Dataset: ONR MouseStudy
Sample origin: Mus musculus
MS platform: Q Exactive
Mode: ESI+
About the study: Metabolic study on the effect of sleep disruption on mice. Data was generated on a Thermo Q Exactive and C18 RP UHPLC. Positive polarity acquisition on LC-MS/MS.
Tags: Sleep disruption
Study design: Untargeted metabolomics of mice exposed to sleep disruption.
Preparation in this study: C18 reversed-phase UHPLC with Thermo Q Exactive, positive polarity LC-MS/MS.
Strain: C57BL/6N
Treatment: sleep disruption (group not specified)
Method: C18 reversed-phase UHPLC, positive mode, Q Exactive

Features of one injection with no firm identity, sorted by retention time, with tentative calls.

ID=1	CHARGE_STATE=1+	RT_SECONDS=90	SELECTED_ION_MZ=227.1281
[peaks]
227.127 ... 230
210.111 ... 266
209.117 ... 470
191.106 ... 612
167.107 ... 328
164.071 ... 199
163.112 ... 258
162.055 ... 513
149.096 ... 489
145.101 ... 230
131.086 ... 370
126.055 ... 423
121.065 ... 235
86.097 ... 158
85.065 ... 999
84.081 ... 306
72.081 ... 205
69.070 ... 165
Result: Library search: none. No formula scored well. Mass differences fit H2O to 209.117, 2 H2O to 191.106, C2H4O2 to 167.107, CH2O2 + H2O to 163.112. Fragments with one fitting formula: 86.097 C5H12N+, 84.081 C5H10N+, 72.081 C4H10N+, 69.070 C5H9+.

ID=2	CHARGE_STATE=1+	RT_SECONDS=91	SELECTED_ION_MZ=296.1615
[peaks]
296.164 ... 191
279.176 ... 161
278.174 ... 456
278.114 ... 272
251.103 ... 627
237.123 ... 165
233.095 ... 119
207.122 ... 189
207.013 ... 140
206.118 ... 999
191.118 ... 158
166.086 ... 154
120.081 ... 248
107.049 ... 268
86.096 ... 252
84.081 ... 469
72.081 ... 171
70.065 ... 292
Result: Ion C14H22N3O4+, likely [M+NH4]+ of C14H18N2O4; structure open. This scan alone may not settle the call. Estimated probability 0.76.
Peaks:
  251.103 C12H15N2O4+ loss of C2H7N
  237.123 C12H17N2O3+ loss of C2H5NO
  206.118 C12H16NO2+ loss of C2H6N2O2
  191.118 C11H15N2O+
  166.086 C9H12NO2+
  120.081 C8H10N+
  107.049 C7H7O+
  86.096 C5H12N+
  84.081 C5H10N+
  72.081 C4H10N+
  70.065 C4H8N+

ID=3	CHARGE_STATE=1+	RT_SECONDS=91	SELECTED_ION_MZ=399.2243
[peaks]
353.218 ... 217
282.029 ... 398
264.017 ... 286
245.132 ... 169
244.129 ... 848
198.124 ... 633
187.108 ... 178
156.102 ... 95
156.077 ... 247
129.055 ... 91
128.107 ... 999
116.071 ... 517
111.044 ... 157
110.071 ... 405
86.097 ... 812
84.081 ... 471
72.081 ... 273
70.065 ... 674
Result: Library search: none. Formula candidates: C18H31N4O6+ (score 0.20, explains 86%). Mass differences fit CH2O2 to 353.218. Fragments with one fitting formula: 156.102 C8H14NO2+, 156.077 C6H10N3O2+, 116.071 C5H10NO2+, 86.097 C5H12N+, 84.081 C5H10N+, 72.081 C4H10N+, 70.065 C4H8N+.

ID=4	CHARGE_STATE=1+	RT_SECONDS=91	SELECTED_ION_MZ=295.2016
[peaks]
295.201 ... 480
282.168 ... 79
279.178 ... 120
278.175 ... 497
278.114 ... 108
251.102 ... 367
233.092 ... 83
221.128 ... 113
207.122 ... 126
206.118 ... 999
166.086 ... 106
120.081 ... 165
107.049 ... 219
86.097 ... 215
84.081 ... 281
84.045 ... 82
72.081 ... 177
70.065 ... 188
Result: Best ion formula, uncertain: C16H27N2O3+. Estimated probability 0.50.
Peaks:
  295.201 C16H27N2O3+ (precursor)
  278.175 C16H24NO3+ loss of NH3
  221.128 C12H17N2O2+ loss of C4H10O
  206.118 C12H16NO2+ loss of C4H11NO
  166.086 C9H12NO2+
  120.081 C8H10N+
  107.049 C7H7O+
  86.097 C5H12N+
  84.081 C5H10N+
  84.045 C4H6NO+
  72.081 C4H10N+
  70.065 C4H8N+

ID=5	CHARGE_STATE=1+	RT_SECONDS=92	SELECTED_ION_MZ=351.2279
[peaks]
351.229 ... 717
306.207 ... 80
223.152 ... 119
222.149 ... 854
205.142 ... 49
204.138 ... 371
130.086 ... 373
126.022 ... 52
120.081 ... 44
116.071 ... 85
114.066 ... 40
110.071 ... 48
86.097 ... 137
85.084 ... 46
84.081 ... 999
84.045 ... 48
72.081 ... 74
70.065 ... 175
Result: Best ion formula, uncertain: C19H31N2O4+. This scan alone may not settle the call. Estimated probability 0.80.
Peaks:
  351.229 C19H31N2O4+ (precursor)
  306.207 C18H28NO3+ loss of CH3NO
  222.149 C13H20NO2+
  204.138 C13H18NO+
  130.086 C6H12NO2+
  120.081 C8H10N+
  116.071 C5H10NO2+
  86.097 C5H12N+
  84.081 C5H10N+
  84.045 C4H6NO+
  72.081 C4H10N+
  70.065 C4H8N+

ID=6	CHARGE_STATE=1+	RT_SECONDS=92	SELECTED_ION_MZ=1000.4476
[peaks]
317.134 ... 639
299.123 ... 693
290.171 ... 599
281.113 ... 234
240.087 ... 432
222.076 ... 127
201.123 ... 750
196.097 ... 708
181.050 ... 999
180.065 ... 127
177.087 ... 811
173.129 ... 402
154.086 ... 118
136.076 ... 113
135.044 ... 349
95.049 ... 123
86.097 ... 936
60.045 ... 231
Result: Best ion formula, uncertain: C38H70N11O16S2+. Another ion of the same compound would help confirm this. Estimated probability 0.53.
Peaks:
  201.123 C9H17N2O3+
  177.087 C6H13N2O4+
  173.129 C8H17N2O2+
  136.076 C8H10NO+
  95.049 C6H7O+
  86.097 C5H12N+
  60.045 C2H6NO+

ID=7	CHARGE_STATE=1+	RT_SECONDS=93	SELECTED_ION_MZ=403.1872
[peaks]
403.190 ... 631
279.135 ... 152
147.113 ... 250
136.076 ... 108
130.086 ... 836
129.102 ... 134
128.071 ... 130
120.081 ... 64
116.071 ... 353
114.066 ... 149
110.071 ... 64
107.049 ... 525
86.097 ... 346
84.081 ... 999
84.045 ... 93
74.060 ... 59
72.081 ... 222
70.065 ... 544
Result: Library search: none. Formula candidates: C21H27N2O6+ (score 0.36, explains 93%); C22H23N6O2+ (score 0.10, explains 100%). Fragments with one fitting formula: 147.113 C6H15N2O2+, 120.081 C8H10N+, 116.071 C5H10NO2+, 86.097 C5H12N+, 84.081 C5H10N+, 84.045 C4H6NO+, 74.060 C3H8NO+, 72.081 C4H10N+, 70.065 C4H8N+.

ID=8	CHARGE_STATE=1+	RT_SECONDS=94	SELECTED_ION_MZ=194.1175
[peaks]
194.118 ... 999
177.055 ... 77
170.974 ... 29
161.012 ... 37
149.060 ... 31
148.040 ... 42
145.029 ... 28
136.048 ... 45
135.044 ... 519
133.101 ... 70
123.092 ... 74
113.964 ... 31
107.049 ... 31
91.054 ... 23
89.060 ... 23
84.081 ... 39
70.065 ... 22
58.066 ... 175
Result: Ion C11H16NO2+, likely [M+H]+ of C11H15NO2; structure open. Estimated probability 0.84.
Peaks:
  194.118 C11H16NO2+ (precursor)
  149.060 C9H9O2+ loss of C2H7N
  135.044 C8H7O2+ loss of C3H9N
  107.049 C7H7O+ loss of C4H9NO
  91.054 C7H7+
  84.081 C5H10N+
  70.065 C4H8N+
  58.066 C3H8N+
